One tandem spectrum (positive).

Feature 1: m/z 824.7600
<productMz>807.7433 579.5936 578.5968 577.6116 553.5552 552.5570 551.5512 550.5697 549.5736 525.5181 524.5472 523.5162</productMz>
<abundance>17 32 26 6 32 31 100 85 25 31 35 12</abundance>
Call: The ion is C51H100NO6+. The selected precursor is its M+2 isotope peak. tR 1666 s.

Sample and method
Sample origin: Homo sapiens
Mass spectrometer: LTQ Orbitrap Velos
Method: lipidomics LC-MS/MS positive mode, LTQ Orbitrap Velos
Material: hepatocarcinoma cell line cells
Time: 24 h
Extract: chloroform/methanol lipid phase (MPLEx)
Treatment: mock infection (no virus)
Project: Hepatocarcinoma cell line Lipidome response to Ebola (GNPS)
